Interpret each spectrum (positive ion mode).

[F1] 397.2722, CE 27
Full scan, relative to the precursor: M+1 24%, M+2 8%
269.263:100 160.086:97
Tentative composition C21H42KO4+. Another ion of the same compound would help confirm this. It comes off at 441 s.

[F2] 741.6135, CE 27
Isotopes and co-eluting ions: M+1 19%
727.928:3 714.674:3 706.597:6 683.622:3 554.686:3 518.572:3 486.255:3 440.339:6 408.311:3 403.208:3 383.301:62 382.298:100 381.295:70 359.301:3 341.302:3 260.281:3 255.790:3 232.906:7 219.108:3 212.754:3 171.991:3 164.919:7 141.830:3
Tentative composition C42H84NaO8+. What was isolated is the M+2 isotope of that ion. It comes off at 443 s.

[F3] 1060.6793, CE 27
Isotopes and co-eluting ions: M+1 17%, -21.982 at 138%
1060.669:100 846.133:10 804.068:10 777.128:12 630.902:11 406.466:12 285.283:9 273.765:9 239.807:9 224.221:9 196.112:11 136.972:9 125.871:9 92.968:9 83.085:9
Tentative composition C53H93N7NaO13+. What was isolated is the M+2 isotope of that ion. It comes off at 445 s.

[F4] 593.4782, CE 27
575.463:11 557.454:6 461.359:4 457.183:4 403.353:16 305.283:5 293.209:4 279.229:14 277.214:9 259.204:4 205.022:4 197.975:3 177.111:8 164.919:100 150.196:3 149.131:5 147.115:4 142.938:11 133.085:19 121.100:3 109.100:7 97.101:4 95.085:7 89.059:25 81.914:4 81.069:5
Tentative composition C36H65O6+. Another ion of the same compound would help confirm this. Some main peaks are unassigned, so the spectrum may be mixed. The spectrum may be mixed. It comes off at 445 s.

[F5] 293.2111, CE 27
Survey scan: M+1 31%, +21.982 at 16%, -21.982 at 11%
293.209:100[C18H29O3+ precursor] 275.198:4 177.126:2[C12H17O+ loss of C6H12O2] 176.024:2 163.111:3[C11H15O+ loss of C7H14O2] 151.111:6[C10H15O+ loss of C8H14O2] 149.022:10 148.853:4 148.843:5 148.832:5 148.820:2 131.084:2[C10H11+ loss of C8H18O3] 123.116:3[C9H15+ loss of C9H14O3] 123.080:3[C8H11O+ loss of C10H18O2] 121.100:3[C9H13+ loss of C9H16O3] 109.100:3[C8H13+ loss of C10H16O3] 107.085:2[C8H11+ loss of C10H18O3] 101.059:7[C5H9O2+ loss of C13H20O] 97.064:2[C6H9O+ loss of C12H20O2] 95.085:6[C7H11+ loss of C11H18O3] 95.048:3[C6H7O+ loss of C12H22O2] 83.085:2[C6H11+] 81.913:2 81.069:7[C6H9+] 79.115:3
Tentative composition C18H29O3+. It comes off at 447 s.

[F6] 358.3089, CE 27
358.310:22[C22H41NNaO+ precursor] 340.305:14 174.134:7 164.150:10 162.135:8 161.131:8[C12H17+ loss of C10H24NNaO] 159.116:7[C12H15+ loss of C10H26NNaO] 150.135:11 149.131:16[C11H17+] 148.119:7 147.116:10[C11H15+] 137.131:7[C10H17+] 136.119:11 135.116:13[C10H15+] 134.104:7 133.100:11[C10H13+] 128.114:13 127.111:27[C8H15O+] 124.119:10 123.116:17[C9H15+] 122.104:12 121.100:23[C9H13+] 119.085:10[C9H11+] 110.104:45 109.101:100[C8H13+] 108.088:7 107.085:20[C8H11+] 105.069:9[C8H9+] 97.100:7[C7H13+] 96.088:13 95.085:33[C7H11+] 93.069:9[C7H9+] 83.085:8[C6H11+] 83.049:10[C5H7O+] 82.073:10 81.069:23[C6H9+]
Likely the lipid FA 22:2 amide (C22H41NO, [M+Na]+). Another ion of the same compound would help confirm this. The spectrum may be mixed. It comes off at 449 s.

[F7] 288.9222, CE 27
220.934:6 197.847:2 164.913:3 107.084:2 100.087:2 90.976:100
Reads as inorganic or metal-containing ion. It comes off at 452 s.

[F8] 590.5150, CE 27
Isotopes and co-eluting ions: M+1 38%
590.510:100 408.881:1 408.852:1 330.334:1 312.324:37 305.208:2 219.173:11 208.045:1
Candidate ion formulas, none certain: C37H68NO4+ (58% of fragment height). If C37H68NO4+: assigned ions: 312.324 C20H42NO+, 219.173 C15H23O+. It comes off at 454 s.

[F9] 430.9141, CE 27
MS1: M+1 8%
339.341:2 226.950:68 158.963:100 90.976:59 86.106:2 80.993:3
Reads as salt cluster ion (C6H6O12Na7+). It comes off at 454 s.

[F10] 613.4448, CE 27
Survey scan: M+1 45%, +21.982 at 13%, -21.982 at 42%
613.439:100[C36H62NaO6+ precursor] 595.430:6[C36H60NaO5+ loss of H2O] 532.594:2 356.138:2 335.239:4 335.216:47[C18H32NaO4+] 333.201:5[C18H30NaO4+] 331.128:3 317.206:5[C18H30NaO3+] 280.233:3 279.230:4[C18H31O2+] 263.832:2 261.949:2 252.076:2 249.806:2 187.869:2 125.904:2 124.834:2
Tentative composition C36H62NaO6+. It comes off at 454 s.

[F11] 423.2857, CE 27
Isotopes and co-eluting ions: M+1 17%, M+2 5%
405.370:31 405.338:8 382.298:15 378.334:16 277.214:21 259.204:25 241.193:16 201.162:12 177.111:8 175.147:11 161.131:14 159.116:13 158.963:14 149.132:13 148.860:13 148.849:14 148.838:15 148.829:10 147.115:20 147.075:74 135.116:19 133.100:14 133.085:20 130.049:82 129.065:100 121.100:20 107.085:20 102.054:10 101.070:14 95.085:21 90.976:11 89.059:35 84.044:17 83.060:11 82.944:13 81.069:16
Candidate ion formulas, none certain: C23H39N2O5+ (83% of fragment height). If C23H39N2O5+: main product ions: 277.214 C18H29O2+, 259.204 C18H27O+, 241.193 C18H25+, 201.162 C15H21+, 175.147 C13H19+, 161.131 C12H17+, 159.116 C12H15+, 149.132 C11H17+, 147.115 C11H15+, 147.075 C5H11N2O3+, 135.116 C10H15+, 133.100 C10H13+, 130.049 C5H8NO3+, 129.065 C5H9N2O2+, 121.100 C9H13+, 107.085 C8H11+, 102.054 C4H8NO2+, 101.070 C4H9N2O+, 95.085 C7H11+, 84.044 C4H6NO+, 83.060 C4H7N2+, 81.069 C6H9+. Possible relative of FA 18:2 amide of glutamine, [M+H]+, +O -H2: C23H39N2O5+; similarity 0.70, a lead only. It comes off at 454 s.

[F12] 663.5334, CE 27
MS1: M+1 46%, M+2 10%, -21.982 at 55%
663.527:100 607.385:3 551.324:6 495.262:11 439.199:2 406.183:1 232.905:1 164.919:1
Tentative composition C42H72NaO4+. Another ion of the same compound would help confirm this. It comes off at 456 s.

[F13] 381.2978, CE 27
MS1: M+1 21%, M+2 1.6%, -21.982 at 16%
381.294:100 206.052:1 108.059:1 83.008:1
The ion is C21H42NaO4+. Another ion of the same compound would help confirm this. It comes off at 456 s.

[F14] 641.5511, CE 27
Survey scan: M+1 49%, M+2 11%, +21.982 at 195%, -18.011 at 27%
341.207:11 217.193:9[C16H25+] 213.162:11[C16H21+] 203.178:9[C15H23+] 201.162:13[C15H21+] 189.162:11[C14H21+] 187.147:10[C14H19+] 185.132:8[C14H17+] 175.147:16[C13H19+] 173.131:24[C13H17+] 163.147:50[C12H19+] 161.131:28[C12H17+] 159.115:22[C12H15+] 158.141:8 149.132:44[C11H17+] 147.116:21[C11H15+] 145.100:12[C11H13+] 137.131:11[C10H17+] 135.116:49[C10H15+] 133.100:19[C10H13+] 131.085:12[C10H11+] 123.116:20[C9H15+] 121.100:46[C9H13+] 119.084:20[C9H11+] 109.104:8 109.101:53[C8H13+] 107.085:49[C8H11+] 105.069:13[C8H9+] 99.080:19[C6H11O+] 97.101:10[C7H13+] 97.064:8[C6H9O+] 95.085:100[C7H11+] 93.069:31[C7H9+] 85.064:31[C5H9O+] 83.085:18[C6H11+] 81.069:54[C6H9+]
Tentative composition C42H73O4+. It comes off at 457 s.

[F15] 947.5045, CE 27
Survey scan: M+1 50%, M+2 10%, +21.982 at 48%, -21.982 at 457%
856.435:3 611.232:27[C24H46NaO12P2+] 593.217:3 525.560:2 407.805:2 407.771:3 388.833:3 349.003:5 337.271:99[C21H37O3+] 300.892:4 274.967:100[C3H10NaO9P2+] 256.957:10[C3H8NaO8P2+] 232.906:7 195.002:4 95.085:3 81.069:3
[M+Na]+ of C45H82O15P2; a weak lead is CCCCCC=CCC=CCCCCCCCC(=O)OCC(O)COP(=O)(O)OCC(O)COP(=O)(O)OCC(O)COC(=O)CCCCCCCC=CCC=CCCCCC or something close to it. It comes off at 461 s.
Candidates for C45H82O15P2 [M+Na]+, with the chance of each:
  CCCCCC=CCC=CCCCCCCCC(=O)OCC(O)COP(=O)(O)OCC(O)COP(=O)(O)OCC(O)COC(=O)CCCCCCCC=CCC=CCCCCC (0.65)
  not listed (0.35)

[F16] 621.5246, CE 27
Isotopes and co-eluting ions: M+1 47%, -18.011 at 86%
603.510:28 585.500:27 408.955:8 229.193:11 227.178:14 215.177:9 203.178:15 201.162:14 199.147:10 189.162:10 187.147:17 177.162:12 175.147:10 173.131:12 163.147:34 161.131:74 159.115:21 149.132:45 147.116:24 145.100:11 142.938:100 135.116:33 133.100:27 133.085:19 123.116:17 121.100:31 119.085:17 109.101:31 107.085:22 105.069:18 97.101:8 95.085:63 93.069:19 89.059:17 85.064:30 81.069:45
Neutral losses: H2O to 603.510, 2 H2O to 585.500. Small ions: 173.131 C13H17+, 163.147 C12H19+, 161.131 C12H17+, 159.115 C12H15+, 149.132 C11H17+, 147.116 C11H15+, 145.100 C11H13+, 135.116 C10H15+, 133.100 C10H13+, 133.085 C6H13O3+, 123.116 C9H15+, 121.100 C9H13+, 119.085 C9H11+, 109.101 C8H13+, 107.085 C8H11+, 105.069 C8H9+, 97.101 C7H13+, 95.085 C7H11+, 93.069 C7H9+, 89.059 C4H9O2+, 85.064 C5H9O+, 81.069 C6H9+. Often a marker: 133.085 (polyethylene glycol unit), 89.059 (polyethylene glycol unit); isomers are possible. It comes off at 463 s.

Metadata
Organism: Helicoverpa armigera
Instrument: Thermo Fusion Tribrid Orbitrap
Treatment: artificial diet (control)
Material: whole larvae
Time: late response (48 h)
Medium: artificial diet
Method: positive mode
Sample: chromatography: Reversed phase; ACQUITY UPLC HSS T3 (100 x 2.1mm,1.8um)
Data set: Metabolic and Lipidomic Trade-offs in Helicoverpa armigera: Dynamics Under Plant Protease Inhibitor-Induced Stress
